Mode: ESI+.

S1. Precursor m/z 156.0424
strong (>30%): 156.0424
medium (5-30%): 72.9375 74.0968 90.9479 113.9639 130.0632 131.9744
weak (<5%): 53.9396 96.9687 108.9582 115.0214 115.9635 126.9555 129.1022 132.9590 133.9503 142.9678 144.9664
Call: Reads as inorganic or metal-containing ion. A better scan would help confirm this. (p = 0.78). Retention time: 0.0 min.

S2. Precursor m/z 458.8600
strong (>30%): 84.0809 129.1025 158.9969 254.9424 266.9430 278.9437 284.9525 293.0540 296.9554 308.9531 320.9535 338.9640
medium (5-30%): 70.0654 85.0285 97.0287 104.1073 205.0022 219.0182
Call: By mass alone: 104.1073 C5H14NO+, 97.0287 C5H5O2+, 85.0285 C4H5O2+, 84.0809 C5H10N+, 70.0654 C4H8N+. No confident formula. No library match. Retention time: 0.2 min.

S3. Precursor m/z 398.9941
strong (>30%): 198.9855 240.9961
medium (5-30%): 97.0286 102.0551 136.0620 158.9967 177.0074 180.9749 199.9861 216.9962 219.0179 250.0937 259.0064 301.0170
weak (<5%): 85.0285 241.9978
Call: Neutral losses: H3PO4 to 301.0170. By mass alone: 136.0620 C5H6N5+, 102.0551 C4H8NO2+, 97.0286 C5H5O2+. No confident formula. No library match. Retention time: 0.3 min.

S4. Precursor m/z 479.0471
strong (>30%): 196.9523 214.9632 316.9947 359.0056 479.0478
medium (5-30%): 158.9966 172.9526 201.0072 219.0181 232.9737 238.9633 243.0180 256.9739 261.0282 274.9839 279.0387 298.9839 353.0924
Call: Reads as inorganic or metal-containing ion. A better scan would help confirm this. (p = 0.78). Retention time: 0.3 min.

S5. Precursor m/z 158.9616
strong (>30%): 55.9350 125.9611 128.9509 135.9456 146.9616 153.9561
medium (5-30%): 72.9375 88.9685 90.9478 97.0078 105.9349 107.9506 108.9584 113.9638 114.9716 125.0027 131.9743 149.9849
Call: Reads as inorganic or metal-containing ion. (p = 0.80). Retention time: 0.0 min.

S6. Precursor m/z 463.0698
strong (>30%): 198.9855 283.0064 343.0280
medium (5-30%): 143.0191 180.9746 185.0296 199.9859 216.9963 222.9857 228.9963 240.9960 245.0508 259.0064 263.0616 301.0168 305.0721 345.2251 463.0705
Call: Neutral losses: C6H10O5 to 301.0168, C6H12O6 to 283.0064. No confident formula. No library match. Retention time: 0.3 min.

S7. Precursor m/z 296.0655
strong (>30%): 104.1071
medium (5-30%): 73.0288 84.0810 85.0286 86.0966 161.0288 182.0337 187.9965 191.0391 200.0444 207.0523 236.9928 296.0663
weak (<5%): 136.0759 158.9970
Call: Neutral losses: C3H9N to 236.9928. By mass alone: 104.1071 C5H14NO+, 86.0966 C5H12N+, 85.0286 C4H5O2+, 84.0810 C5H10N+, 73.0288 C3H5O2+. No confident formula. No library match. Retention time: 0.3 min.

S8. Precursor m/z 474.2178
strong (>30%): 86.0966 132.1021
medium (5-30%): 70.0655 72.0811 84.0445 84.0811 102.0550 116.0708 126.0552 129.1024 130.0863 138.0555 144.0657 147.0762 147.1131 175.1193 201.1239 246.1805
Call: By mass alone: 147.1131 C6H15N2O2+, 147.0762 C5H11N2O3+, 144.0657 C6H10NO3+, 138.0555 C7H8NO2+, 132.1021 C6H14NO2+, 130.0863 C6H12NO2+, 126.0552 C6H8NO2+, 116.0708 C5H10NO2+, 102.0550 C4H8NO2+, 86.0966 C5H12N+, 84.0811 C5H10N+, 84.0445 C4H6NO+, 72.0811 C4H10N+, 70.0655 C4H8N+. No confident formula. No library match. Retention time: 0.4 min.

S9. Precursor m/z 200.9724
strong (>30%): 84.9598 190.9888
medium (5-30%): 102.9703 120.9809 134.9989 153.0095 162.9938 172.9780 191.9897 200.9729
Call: Likely calcium adduct ion: CaC8H3NO3+. (p = 0.93). Retention time: 0.2 min.

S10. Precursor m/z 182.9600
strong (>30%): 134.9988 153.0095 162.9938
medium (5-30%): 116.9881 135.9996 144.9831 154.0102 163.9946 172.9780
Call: Likely calcium adduct ion: CaC6H2NO2Na+. (p = 0.59). Retention time: 0.2 min.

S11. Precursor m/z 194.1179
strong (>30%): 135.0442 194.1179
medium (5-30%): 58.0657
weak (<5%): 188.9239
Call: [M]+ of C11H16NO2; best candidate, uncertain: (4-carboxyphenyl)methyl-trimethylazanium, C[N+](C)(C)Cc1ccc(C(=O)O)cc1. (p = 0.58). Retention time: 0.0 min.
Annotated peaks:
  58.0657 C3H8N+
  135.0442 C8H7O2+
  194.1179 C11H16NO2+ (precursor)
Ranked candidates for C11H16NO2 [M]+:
  (4-carboxyphenyl)methyl-trimethylazanium, C[N+](C)(C)Cc1ccc(C(=O)O)cc1 0.58
  (3-carboxyphenyl)methyl-trimethylazanium, C[N+](C)(C)Cc1cccc(C(=O)O)c1 0.06
  something else 0.36

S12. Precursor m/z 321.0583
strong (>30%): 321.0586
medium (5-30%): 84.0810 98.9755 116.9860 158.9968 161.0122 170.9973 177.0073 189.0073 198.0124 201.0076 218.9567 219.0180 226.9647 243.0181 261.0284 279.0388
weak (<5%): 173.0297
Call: Reads as inorganic or metal-containing ion. A better scan would help confirm this. (p = 0.78). Retention time: 0.3 min.

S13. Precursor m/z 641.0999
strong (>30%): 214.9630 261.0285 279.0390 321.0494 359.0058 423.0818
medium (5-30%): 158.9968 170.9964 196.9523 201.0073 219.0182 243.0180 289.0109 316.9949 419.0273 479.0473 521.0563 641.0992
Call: Neutral losses: C6H10O5 to 479.0473, C12H20O10 to 316.9949. No confident formula. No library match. Retention time: 0.3 min.

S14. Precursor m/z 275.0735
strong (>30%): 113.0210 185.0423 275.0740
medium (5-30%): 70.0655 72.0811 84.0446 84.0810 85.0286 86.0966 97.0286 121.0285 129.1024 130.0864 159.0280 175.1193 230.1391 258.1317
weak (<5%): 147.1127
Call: Neutral losses: C6H10O5 to 113.0210. By mass alone: 97.0286 C5H5O2+, 85.0286 C4H5O2+, 84.0810 C5H10N+, 84.0446 C4H6NO+, 72.0811 C4H10N+, 70.0655 C4H8N+. No confident formula. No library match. Retention time: 0.3 min.

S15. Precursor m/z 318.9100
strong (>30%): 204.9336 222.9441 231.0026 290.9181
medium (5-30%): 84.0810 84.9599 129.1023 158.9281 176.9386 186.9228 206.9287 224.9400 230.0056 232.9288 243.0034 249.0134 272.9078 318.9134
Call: Reads as inorganic or metal-containing ion. (p = 0.80). Retention time: 0.2 min.

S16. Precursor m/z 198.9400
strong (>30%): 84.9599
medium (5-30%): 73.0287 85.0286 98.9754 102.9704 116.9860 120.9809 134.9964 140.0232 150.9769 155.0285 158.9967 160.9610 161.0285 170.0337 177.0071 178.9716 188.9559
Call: Reads as inorganic or metal-containing ion. (p = 0.80). Retention time: 0.2 min.

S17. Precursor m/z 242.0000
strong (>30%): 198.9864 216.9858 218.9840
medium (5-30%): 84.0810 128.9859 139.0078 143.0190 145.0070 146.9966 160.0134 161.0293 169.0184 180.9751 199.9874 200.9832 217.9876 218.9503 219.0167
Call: Reads as metal adduct ion. (p = 0.61). Retention time: 0.2 min.

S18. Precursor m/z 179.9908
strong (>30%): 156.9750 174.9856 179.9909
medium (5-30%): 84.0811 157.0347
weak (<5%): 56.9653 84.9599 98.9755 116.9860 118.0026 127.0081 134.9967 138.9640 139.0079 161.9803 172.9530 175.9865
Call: Reads as inorganic or metal-containing ion. (p = 0.80). Retention time: 0.2 min.

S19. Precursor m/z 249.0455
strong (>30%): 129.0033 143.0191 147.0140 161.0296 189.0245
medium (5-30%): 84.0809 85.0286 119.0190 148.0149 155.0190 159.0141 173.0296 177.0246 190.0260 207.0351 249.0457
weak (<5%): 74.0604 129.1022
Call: Neutral losses: C2H2O to 207.0351, C2H4O2 to 189.0245. No confident formula. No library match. Retention time: 0.3 min.

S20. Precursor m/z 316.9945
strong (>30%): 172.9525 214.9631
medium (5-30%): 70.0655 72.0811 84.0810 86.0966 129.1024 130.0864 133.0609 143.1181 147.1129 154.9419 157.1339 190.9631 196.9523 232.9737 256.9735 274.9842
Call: Reads as inorganic or metal-containing ion. (p = 0.80). Retention time: 0.4 min.

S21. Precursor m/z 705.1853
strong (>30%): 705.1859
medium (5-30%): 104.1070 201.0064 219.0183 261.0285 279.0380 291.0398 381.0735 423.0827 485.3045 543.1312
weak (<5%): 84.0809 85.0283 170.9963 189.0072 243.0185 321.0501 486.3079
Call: Neutral losses: C6H10O5 to 543.1312. By mass alone: 104.1070 C5H14NO+, 85.0283 C4H5O2+, 84.0809 C5H10N+. No confident formula. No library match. Retention time: 0.3 min.

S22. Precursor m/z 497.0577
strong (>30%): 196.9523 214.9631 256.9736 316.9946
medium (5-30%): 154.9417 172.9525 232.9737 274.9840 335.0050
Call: Reads as inorganic or metal-containing ion. (p = 0.80). Retention time: 0.3 min.

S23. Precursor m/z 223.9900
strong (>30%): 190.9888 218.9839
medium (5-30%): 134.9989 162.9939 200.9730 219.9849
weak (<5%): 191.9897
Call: Reads as metal adduct ion. (p = 0.58). Retention time: 0.2 min.

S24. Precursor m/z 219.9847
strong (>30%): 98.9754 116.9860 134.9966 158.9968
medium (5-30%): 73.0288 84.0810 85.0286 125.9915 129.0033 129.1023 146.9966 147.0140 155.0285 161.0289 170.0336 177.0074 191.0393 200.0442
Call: No confident formula. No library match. Retention time: 0.2 min.

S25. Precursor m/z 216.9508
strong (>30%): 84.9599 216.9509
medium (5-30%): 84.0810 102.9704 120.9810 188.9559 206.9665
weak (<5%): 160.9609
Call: Reads as inorganic or metal-containing ion. (p = 0.80). Retention time: 0.2 min.

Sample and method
Sample origin: Mus musculus
Acquired on: Q Exactive
Preparation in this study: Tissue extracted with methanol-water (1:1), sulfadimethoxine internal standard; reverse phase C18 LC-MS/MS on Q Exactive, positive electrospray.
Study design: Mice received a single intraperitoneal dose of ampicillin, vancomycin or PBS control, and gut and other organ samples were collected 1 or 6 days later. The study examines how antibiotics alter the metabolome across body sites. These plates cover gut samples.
Extract: methanol-water (1:1)
Method: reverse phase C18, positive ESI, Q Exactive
Title: ABX 3D Mouse Plates 1-16
